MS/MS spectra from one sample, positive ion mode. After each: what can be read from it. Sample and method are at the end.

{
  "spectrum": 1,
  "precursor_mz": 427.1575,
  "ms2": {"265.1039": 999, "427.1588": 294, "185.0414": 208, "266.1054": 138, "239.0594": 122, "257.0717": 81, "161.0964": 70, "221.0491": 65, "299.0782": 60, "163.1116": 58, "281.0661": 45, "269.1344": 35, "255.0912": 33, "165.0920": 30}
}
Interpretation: Likely formula C18H28O10 ([M+Na]+, ion C18H28NaO10+). Confidence 0.75. RT = 3.5 min.
Chance of each structure for C18H28O10 [M+Na]+: 10% CC(=CC=CCC(C)C(O)CC(=O)O)C(=O)OC1OC(CO)C(O)C(O)C1O | 90% not listed
Peaks: 427.1588 C18H28NaO10+ precursor | 265.1039 C12H18NaO5+ loss of C6H10O5 | 185.0414 C6H10NaO5+ | 163.1116 C11H15O+ | 161.0964 C11H13O+

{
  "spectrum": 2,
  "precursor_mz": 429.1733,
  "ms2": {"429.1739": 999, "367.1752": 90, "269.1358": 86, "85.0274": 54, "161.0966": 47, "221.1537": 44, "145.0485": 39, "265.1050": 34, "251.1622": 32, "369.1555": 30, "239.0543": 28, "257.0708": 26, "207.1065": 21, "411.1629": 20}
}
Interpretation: Likely formula C18H30O10 ([M+Na]+, ion C18H30NaO10+). A better scan would help confirm this. Confidence 0.91. RT = 3.6 min.
Peaks: 429.1739 C18H30NaO10+ precursor | 411.1629 C18H28NaO9+ loss of H2O | 369.1555 C18H25O8+ loss of H5NaO2 | 269.1358 C12H22NaO5+ loss of C6H8O5 | 265.1050 C12H18NaO5+ loss of C6H12O5 | 251.1622 C13H24NaO3+ loss of C5H6O7 | 221.1537 C14H21O2+ | 161.0966 C11H13O+ | 145.0485 C6H9O4+ | 85.0274 C4H5O2+

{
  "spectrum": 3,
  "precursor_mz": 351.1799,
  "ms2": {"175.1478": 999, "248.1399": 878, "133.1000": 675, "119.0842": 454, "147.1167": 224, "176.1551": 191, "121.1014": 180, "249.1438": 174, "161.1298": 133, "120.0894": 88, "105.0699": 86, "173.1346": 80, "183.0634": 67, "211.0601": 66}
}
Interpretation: Likely formula C19H26O6 ([M+H]+, ion C19H27O6+). Confidence 0.70. RT = 3.6 min.
Peaks: 248.1399 C15H20O3+• | 211.0601 C10H11O5+ loss of C9H16O | 176.1551 C13H20+• | 175.1478 C13H19+ loss of C6H8O6 | 147.1167 C11H15+ | 133.1000 C10H13+ | 121.1014 C9H13+ | 105.0699 C8H9+

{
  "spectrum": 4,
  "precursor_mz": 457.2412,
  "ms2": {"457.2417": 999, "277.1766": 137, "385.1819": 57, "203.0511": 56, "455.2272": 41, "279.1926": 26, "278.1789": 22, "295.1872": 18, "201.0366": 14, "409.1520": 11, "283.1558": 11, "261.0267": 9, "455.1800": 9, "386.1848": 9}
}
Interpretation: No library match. No formula scored well. Losses from the precursor: C6H10O5 to 295.1872, C6H12O6 to 277.1766. RT = 3.9 min

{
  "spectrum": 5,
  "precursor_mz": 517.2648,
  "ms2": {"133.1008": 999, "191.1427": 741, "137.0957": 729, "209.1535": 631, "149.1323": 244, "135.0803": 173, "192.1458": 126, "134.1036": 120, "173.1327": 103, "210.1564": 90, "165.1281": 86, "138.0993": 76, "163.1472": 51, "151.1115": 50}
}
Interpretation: Tentatively Gusanlungionoside A, CC1=CC(=O)CC(C)(C)C1C=CC(C)OC1OC(CO)C(O)C(O)C1OC1OC(C)C(O)C(O)C1O or a related isomer (C25H40O11, [M+H]+). Class: Fatty Acyls. Confidence 0.51. RT = 3.9 min.
Peaks: 209.1535 C13H21O2+ | 191.1427 C13H19O+ | 173.1327 C13H17+ | 163.1472 C12H19+ | 151.1115 C10H15O+ | 149.1323 C11H17+ | 137.0957 C9H13O+ | 135.0803 C9H11O+ | 133.1008 C10H13+

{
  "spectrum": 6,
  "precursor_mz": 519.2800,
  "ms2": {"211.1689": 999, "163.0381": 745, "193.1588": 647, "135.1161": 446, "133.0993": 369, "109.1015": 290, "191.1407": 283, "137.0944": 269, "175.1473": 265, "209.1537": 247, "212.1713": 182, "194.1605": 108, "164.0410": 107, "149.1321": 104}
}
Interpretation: Likely formula C25H42O11 ([M+H]+, ion C25H43O11+). Class: Fatty Acyls. Confidence 0.75. RT = 4.0 min.
Chance of each structure for C25H42O11 [M+H]+: 15% Gusanlungionoside D, CC1=CC(=O)CC(C)(C)C1CCC(C)OC1OC(CO)C(O)C(O)C1OC1OC(C)C(O)C(O)C1O | 14% Blumenol C O-[rhamnosyl-(1->6)-glucoside], CC1=CC(=O)CC(C)(C)C1CCC(C)OC1OC(COC2OC(C)C(O)C(O)C2O)C(O)C(O)C1O | 3% CC1=CC(=O)CC(C)(C)C1CCC(C)OC1OC(CO)C(OC2OC(C)C(O)C(O)C2O)C(O)C1O (in silico) | 68% not listed
Peaks: 211.1689 C13H23O2+ | 209.1537 C13H21O2+ | 193.1588 C13H21O+ | 175.1473 C13H19+ | 163.0381 C9H7O3+ | 149.1321 C11H17+ | 135.1161 C10H15+ | 109.1015 C8H13+

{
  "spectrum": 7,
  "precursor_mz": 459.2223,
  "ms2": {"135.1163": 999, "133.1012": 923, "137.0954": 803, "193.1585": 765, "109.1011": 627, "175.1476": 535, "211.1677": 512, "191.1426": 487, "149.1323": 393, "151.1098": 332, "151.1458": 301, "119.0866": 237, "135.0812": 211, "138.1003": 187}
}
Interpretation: Tentatively CC1=CC(=O)CC(C)(C)C1CCC(C)OC1OC(COC(=O)CC(=O)O)C(O)C(O)C1O or a related isomer (C22H34O10, [M+H]+). Class: Fatty Acyls. Confidence 0.65. RT = 4.3 min.
Chance of each structure for C22H34O10 [M+H]+: 65% CC1=CC(=O)CC(C)(C)C1CCC(C)OC1OC(COC(=O)CC(=O)O)C(O)C(O)C1O | 35% not listed
Peaks: 211.1677 C13H23O2+ | 193.1585 C13H21O+ | 191.1426 C13H19O+ | 175.1476 C13H19+ | 149.1323 C11H17+ | 137.0954 C9H13O+ | 135.1163 C10H15+ | 133.1012 C10H13+ | 109.1011 C8H13+

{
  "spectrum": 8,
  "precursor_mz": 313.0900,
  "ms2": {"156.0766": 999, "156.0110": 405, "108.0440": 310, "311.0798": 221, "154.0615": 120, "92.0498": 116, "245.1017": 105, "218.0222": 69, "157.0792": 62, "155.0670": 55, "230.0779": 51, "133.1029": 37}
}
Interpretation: Best ion formula, uncertain: C12H18NaO8+. A better scan would help confirm this. RT = 4.3 min

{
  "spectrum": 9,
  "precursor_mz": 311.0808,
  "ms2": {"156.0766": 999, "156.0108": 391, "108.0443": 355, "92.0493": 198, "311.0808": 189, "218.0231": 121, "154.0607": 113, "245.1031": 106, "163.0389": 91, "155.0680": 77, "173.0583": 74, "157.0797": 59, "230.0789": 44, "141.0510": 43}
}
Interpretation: [M+H]+ of C12H14N4O4S, probably Sulfadimethoxine, COc1cc(NS(=O)(=O)c2ccc(N)cc2)nc(OC)n1. Class: Benzene and substituted derivatives. Confidence 0.79. RT = 4.4 min.
Chance of each structure for C12H14N4O4S [M+H]+: 79% Sulfadimethoxine, COc1cc(NS(=O)(=O)c2ccc(N)cc2)nc(OC)n1 | 9% sulphamoprine, COc1cc(OC)nc(NS(=O)(=O)c2ccc(N)cc2)n1 | 5% Sulfadoxine, COc1ncnc(NS(=O)(=O)c2ccc(N)cc2)c1OC | 7% not listed
Peaks: 311.0808 C12H15N4O4S+ precursor | 245.1031 C12H13N4O2+ loss of H2O2S | 218.0231 C6H8N3O4S+ loss of C6H7N | 163.0389 C9H7O3+ loss of C3H8N4OS | 156.0766 C6H10N3O2+ loss of C6H5NO2S | 156.0108 C6H6NO2S+ loss of C6H9N3O2 | 154.0607 C6H8N3O2+ loss of C6H7NO2S | 108.0443 C6H6NO+ | 92.0493 C6H6N+

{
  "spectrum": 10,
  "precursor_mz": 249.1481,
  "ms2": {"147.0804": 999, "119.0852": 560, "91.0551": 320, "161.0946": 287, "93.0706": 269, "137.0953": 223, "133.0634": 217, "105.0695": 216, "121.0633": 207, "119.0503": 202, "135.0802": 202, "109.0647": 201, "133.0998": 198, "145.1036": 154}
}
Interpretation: Likely formula C15H20O3 ([M+H]+, ion C15H21O3+). A better scan would help confirm this. Confidence 0.85. RT = 4.4 min.
Peaks: 147.0804 C10H11O+ loss of C5H10O2 | 137.0953 C9H13O+ loss of C6H8O2 | 135.0802 C9H11O+ loss of C6H10O2 | 119.0852 C9H11+ loss of C6H10O3 | 109.0647 C7H9O+ loss of C8H12O2 | 105.0695 C8H9+ loss of C7H12O3 | 93.0706 C7H9+ loss of C8H12O3

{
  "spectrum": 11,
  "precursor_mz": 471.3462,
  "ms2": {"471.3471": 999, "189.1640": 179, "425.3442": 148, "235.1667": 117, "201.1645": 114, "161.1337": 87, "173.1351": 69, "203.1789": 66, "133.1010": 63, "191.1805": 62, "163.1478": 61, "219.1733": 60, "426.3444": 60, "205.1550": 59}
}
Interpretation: The ion is C30H47O4+. RT = 7.2 min

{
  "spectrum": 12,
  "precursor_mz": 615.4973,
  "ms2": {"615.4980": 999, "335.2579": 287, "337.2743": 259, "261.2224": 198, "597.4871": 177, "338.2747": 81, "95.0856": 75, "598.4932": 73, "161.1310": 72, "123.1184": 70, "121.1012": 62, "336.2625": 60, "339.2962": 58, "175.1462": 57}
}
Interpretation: Likely formula C39H66O5 ([M+H]+, ion C39H67O5+). Class: Glycerolipids. A better scan would help confirm this. Confidence 0.91. RT = 9.9 min.
Peaks: 615.4980 C39H67O5+ precursor | 597.4871 C39H65O4+ loss of H2O | 337.2743 C21H37O3+ | 335.2579 C21H35O3+ | 121.1012 C9H13+ | 95.0856 C7H11+

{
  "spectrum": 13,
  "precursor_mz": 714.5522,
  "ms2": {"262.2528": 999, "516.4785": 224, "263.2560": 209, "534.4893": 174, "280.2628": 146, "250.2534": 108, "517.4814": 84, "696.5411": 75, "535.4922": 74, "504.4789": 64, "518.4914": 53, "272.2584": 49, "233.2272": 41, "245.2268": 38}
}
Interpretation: A weak lead: HexCer 34:2;O3, C40H75NO9, [M+H]+. Confidence 0.53. RT = 9.9 min.
Peaks: 696.5411 C40H74NO8+ loss of H2O | 534.4893 C34H64NO3+ loss of C6H12O6 | 518.4914 C34H64NO2+ loss of C6H12O7 | 516.4785 C34H62NO2+ loss of C6H14O7 | 504.4789 C33H62NO2+ | 280.2628 C18H34NO+ | 272.2584 C16H34NO2+ | 262.2528 C18H32N+ | 250.2534 C17H32N+

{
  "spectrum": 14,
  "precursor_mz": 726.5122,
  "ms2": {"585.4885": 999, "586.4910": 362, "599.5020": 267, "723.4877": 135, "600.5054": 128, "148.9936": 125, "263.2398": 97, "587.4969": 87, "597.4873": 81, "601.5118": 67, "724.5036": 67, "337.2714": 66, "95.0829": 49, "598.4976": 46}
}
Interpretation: Likely CCCCCC=CCC=CCCCCCCCC(=O)OCC(COP(=O)(O)OCC)OC(=O)CCCCCCCC=CCC=CCCCCC or a close isomer (C41H73O8P, [M+H]+). What was isolated is the M+1 isotope of that ion. Confidence 0.75. RT = 10.3 min

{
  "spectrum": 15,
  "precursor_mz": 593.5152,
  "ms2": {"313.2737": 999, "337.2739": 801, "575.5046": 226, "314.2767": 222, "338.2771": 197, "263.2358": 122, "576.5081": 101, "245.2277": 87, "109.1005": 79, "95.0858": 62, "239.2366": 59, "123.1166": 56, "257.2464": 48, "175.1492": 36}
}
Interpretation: Best ion formula, uncertain: C37H69O5+. RT = 10.6 min.
Peaks: 575.5046 C37H67O4+ loss of H2O | 337.2739 C21H37O3+ | 313.2737 C19H37O3+ | 263.2358 C18H31O+ | 257.2464 C16H33O2+ | 239.2366 C16H31O+ | 123.1166 C9H15+ | 109.1005 C8H13+ | 95.0858 C7H11+

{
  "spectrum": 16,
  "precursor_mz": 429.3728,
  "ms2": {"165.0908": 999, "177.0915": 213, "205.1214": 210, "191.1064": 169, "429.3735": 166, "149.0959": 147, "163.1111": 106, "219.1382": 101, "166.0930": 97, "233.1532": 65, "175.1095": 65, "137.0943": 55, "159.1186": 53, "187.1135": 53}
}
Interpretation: Likely formula C29H48O2 ([M+H]+, ion C29H49O2+). Class: Prenol lipids. Confidence 0.72. RT = 10.7 min.
Chance of each structure for C29H48O2 [M+H]+: 30% C=C(C)CCCC(C)CCCC(C)CCCC1(C)CCc2c(C)c(O)c(C)c(C)c2O1 | 3% C=C(C)C(CCC(C)CCCC(C)C)CCC1(C)CCc2c(C)c(O)c(C)c(C)c2O1 | 67% not listed
Peaks: 429.3735 C29H49O2+ precursor | 233.1532 C15H21O2+ loss of C14H28 | 219.1382 C14H19O2+ | 205.1214 C13H17O2+ | 191.1064 C12H15O2+ | 177.0915 C11H13O2+ | 165.0908 C10H13O2+ | 163.1111 C11H15O+ | 149.0959 C10H13O+

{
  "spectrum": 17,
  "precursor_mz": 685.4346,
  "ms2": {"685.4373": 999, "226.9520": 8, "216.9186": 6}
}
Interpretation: The ion is C42H63NaO4P+. This ion alone may not settle the call. RT = 11.7 min

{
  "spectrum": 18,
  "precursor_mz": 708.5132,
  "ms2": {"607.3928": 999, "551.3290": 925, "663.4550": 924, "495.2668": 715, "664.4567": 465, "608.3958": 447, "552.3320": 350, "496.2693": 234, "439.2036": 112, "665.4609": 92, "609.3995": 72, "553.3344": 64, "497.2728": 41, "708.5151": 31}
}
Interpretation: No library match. Tentative formulas, best first: C51H66NO+ 0.14. Losses from the precursor: C2H7N to 663.4550. RT = 11.8 min

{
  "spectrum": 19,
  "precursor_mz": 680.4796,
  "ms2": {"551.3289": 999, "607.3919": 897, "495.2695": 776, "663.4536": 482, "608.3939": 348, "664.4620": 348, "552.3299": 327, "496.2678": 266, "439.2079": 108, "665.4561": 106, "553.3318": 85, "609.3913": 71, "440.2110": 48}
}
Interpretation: [M+NH4]+ of C42H63O4P, probably Tris(2,4-di-tert-butylphenyl)phosphate, CC(C)(C)c1ccc(OP(=O)(Oc2ccc(C(C)(C)C)cc2C(C)(C)C)Oc2ccc(C(C)(C)C)cc2C(C)(C)C)c(C(C)(C)C)c1. Class: Organic phosphoric acids and derivatives. Confidence 0.80. RT = 11.8 min.
Chance of each structure for C42H63O4P [M+NH4]+: 80% Tris(2,4-di-tert-butylphenyl)phosphate, CC(C)(C)c1ccc(OP(=O)(Oc2ccc(C(C)(C)C)cc2C(C)(C)C)Oc2ccc(C(C)(C)C)cc2C(C)(C)C)c(C(C)(C)C)c1 | 20% not listed
Peaks: 664.4620 C42H65O4P+• | 663.4536 C42H64O4P+ loss of NH3 | 607.3919 C38H56O4P+ loss of C4H11N | 551.3289 C34H48O4P+ loss of C8H19N

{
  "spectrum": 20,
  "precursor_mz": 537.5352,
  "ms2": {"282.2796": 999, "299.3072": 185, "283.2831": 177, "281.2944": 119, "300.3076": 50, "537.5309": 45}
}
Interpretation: Tentatively N-[2-(hexadecanoylamino)ethyl]hexadecanamide, CCCCCCCCCCCCCCCC(=O)NCCNC(=O)CCCCCCCCCCCCCCC or a related isomer (C34H68N2O2, [M+H]+). Class: Fatty Acyls. Confidence 0.68. RT = 12.0 min.
Chance of each structure for C34H68N2O2 [M+H]+: 68% N-[2-(hexadecanoylamino)ethyl]hexadecanamide, CCCCCCCCCCCCCCCC(=O)NCCNC(=O)CCCCCCCCCCCCCCC | 32% not listed
Peaks: 537.5309 C34H69N2O2+ precursor | 282.2796 C18H36NO+ | 281.2944 C18H37N2+

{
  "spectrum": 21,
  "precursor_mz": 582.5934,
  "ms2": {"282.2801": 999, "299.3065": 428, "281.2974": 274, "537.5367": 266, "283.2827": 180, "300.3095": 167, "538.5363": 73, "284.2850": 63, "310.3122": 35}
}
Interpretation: Best ion formula, uncertain: C36H76N3O2+. A better scan would help confirm this. RT = 12.0 min

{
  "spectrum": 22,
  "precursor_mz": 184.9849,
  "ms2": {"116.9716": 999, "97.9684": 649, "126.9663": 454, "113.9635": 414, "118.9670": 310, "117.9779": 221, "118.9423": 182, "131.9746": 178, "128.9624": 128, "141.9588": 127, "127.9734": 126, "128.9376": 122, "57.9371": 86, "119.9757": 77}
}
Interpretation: Reads as inorganic or metal-containing ion. Confidence 0.80. RT = 13.3 min

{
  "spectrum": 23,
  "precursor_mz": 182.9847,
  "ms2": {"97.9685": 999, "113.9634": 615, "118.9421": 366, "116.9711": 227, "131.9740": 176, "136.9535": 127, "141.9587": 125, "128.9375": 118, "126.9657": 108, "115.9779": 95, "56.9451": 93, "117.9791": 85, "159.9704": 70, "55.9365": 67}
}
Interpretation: Reads as inorganic or metal-containing ion. Confidence 0.80. RT = 13.3 min

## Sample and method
Source given for the study: food metagenome
Acquired on: maXis
Run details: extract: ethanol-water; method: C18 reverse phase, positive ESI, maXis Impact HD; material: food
Dataset: GFOP - Food - Plate1-26;28
